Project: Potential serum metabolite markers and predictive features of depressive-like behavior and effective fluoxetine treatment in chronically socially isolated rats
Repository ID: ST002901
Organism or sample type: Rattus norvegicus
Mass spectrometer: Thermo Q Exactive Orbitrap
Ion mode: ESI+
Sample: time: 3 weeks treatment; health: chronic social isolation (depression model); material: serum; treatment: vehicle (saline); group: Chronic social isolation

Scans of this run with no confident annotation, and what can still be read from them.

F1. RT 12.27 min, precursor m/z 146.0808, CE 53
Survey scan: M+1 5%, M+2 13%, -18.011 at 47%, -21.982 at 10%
# Large
55.0546 [C4H7+ loss of C2H5NO3]; 56.0499 [C3H6N+ loss of C3H6O3]; 60.0447 [C2H6NO+ loss of C4H6O2]; 62.9294; 64.9276; 67.0420; 72.0445 [C3H6NO+ loss of C3H6O2]; 72.0811 [C4H10N+ loss of C2H2O3]; 80.0497 [C5H6N+ loss of CH6O3]; 81.0338 [C5H5O+ loss of CH7NO2]; 82.0655 [C5H8N+ loss of CH2O2 + H2O]; 83.0494 [C5H7O+ loss of CH5NO2]; 84.0445 [C4H6NO+ loss of C2H6O2]; 110.0601 [C6H8NO+ loss of 2 H2O]; 111.0446 [C6H7O2+ loss of H2O + NH3]; 112.1125; 123.9653; 128.0713 [C6H10NO2+ loss of H2O]; 146.0816 [precursor]
# Medium
77.0014; 91.9476; 102.0555 [C4H8NO2+ loss of C2H4O]
Assignment: Tentative composition C6H12NO3+.

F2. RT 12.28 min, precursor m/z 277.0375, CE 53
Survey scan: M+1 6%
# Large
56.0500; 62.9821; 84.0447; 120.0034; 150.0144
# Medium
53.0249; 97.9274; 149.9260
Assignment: No formula scored well. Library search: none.

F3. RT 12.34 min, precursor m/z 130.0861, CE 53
# Large
56.0499 [C3H6N+ loss of C3H6O2]; 57.0704 [C4H9+ loss of C2H3NO2]; 84.0447 [C4H6NO+ loss of C2H6O]; 84.0810 [C5H10N+ loss of CH2O2]
# Medium
70.0655 [C4H8N+ loss of C2H4O2]; 74.0965 [C4H12N+ loss of C2O2]; 85.0288 [C4H5O2+ loss of C2H7N]; 123.8842; 130.0862 [precursor]
Assignment: [M+H]+ of C6H11NO2; best candidate, uncertain: Pipecolic acid, O=C(O)C1CCCCN1. Likely class: Carboxylic acids and derivatives. The spectrum may be mixed.
Chance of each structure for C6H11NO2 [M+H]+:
- Pipecolic acid, O=C(O)C1CCCCN1 (0.52)
- other (0.48)

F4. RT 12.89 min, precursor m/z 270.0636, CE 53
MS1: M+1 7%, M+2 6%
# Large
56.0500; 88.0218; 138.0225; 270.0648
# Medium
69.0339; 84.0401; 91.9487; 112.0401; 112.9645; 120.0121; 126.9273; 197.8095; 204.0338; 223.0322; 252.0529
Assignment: Neutral losses: C5H8O4 to 138.0225. Ranked ion formulas (unconfirmed): C8H16NO7S+ (score 0.78, explains 59%). Under C8H16NO7S+: fragments: 204.0338 C7H10NO4S+, 138.0225 C3H8NO3S+, 120.0121 C3H6NO2S+, 112.0401 C5H6NO2+, 88.0218 C3H6NS+, 69.0339 C4H5O+, 56.0500 C3H6N+. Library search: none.

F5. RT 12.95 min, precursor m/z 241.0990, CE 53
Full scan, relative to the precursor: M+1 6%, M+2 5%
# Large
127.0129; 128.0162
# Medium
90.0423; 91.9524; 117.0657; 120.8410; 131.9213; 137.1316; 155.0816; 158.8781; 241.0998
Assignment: No formula scored well. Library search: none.

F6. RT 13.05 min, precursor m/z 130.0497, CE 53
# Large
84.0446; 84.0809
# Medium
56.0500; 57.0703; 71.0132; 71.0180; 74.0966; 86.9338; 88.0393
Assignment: Likely formula C5H7NO3 ([M+H]+, ion C5H8NO3+). The spectrum may be mixed.

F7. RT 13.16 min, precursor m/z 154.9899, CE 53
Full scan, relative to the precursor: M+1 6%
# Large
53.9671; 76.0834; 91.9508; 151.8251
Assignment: Reads as inorganic or metal-containing ion.

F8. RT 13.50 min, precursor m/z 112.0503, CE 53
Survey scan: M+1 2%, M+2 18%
# Large
95.0243 [C4H3N2O+ loss of NH3]; 112.0508 [precursor]
# Medium
68.0499; 69.0449 [C3H5N2+ loss of HNCO]; 71.0132; 97.0656
Assignment: Tentatively Cytosine, N=c1ccnc(O)[nH]1 or a related isomer (C4H5N3O, [M+H]+).
Chance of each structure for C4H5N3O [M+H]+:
- Cytosine, N=c1ccnc(O)[nH]1 (0.47)
- Imexon, NC1=NC(=O)N2CC12 (0.05)
- other (0.48)

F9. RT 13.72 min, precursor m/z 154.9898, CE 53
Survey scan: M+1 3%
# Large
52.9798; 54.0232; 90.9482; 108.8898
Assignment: Reads as inorganic or metal-containing ion.

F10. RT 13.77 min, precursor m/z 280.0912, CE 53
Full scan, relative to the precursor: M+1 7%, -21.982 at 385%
# Large
71.0732; 86.0969 [C5H12N+]; 104.1072 [C5H14NO+]; 221.0188 [C5H11NaO6P+ loss of C3H9N]; 280.0925 [precursor]
# Medium
56.0499 [C3H6N+]; 64.9889; 70.9298; 87.9116; 95.8841; 99.8696; 165.0300 [C3H11NaO4P+]
Assignment: [M+Na]+ of C8H20NO6P; best candidate, uncertain: Glycero-3-phosphocholine, C[N+](C)(C)CCOP(=O)([O-])OCC(O)CO. Likely class: Glycerophospholipids.
Chance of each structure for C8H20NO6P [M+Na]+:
- Glycero-3-phosphocholine, C[N+](C)(C)CCOP(=O)([O-])OCC(O)CO (0.62)
- beta-glycerylphosphocholine, C[N+](C)(C)CCOP(=O)([O-])OC(CO)CO (0.09)
- other (0.29)

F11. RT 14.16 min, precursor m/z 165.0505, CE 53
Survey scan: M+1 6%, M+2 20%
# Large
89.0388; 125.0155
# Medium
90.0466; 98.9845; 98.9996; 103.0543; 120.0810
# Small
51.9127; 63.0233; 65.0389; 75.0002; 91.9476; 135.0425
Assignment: No formula scored well. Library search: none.

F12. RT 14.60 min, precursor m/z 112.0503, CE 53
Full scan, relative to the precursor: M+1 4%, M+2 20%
# Large
95.0242 [C4H3N2O+ loss of NH3]; 112.0509 [precursor]
# Medium
70.0653; 77.9527
Assignment: Likely formula C4H5N3O ([M+H]+, ion C4H6N3O+).
Chance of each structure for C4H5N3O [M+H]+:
- Cytosine, N=c1ccnc(O)[nH]1 (0.27)
- other (0.73)

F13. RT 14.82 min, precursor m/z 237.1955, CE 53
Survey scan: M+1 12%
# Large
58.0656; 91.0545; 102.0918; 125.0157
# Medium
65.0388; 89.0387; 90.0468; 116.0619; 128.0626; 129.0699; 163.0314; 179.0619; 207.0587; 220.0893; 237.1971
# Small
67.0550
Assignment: No formula scored well. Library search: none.

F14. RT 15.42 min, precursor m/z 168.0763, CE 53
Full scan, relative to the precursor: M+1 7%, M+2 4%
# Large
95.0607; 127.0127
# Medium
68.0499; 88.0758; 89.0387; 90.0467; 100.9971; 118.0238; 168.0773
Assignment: C7H9N3O2, seen as [M+H]+; assigned to Spinacine, O=C(O)C1Cc2[nH]cnc2CN1.

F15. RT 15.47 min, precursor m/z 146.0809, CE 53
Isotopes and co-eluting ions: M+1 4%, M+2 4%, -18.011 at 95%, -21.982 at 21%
# Large
72.0811 [C4H10N+ loss of C2H2O3]
# Medium
53.0390 [C4H5+ loss of C2H7NO3]; 62.9295; 64.9276; 69.0245; 74.0941; 81.0338 [C5H5O+ loss of CH7NO2]; 84.0812 [C5H10N+ loss of CH2O3]; 94.9797; 112.1129; 146.0820 [precursor]
Assignment: Likely formula C6H11NO3 ([M+H]+, ion C6H12NO3+).
Chance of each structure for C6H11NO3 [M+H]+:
- 3-amino-4-methyl-2-oxopentanoic acid, CC(C)C(N)C(=O)C(=O)O (0.18)
- 3-amino-2-oxohexanoic acid, CCCC(N)C(=O)C(=O)O (0.05)
- 6-amino-2-oxohexanoic acid, NCCCCC(=O)C(=O)O (0.03)
- other (0.74)
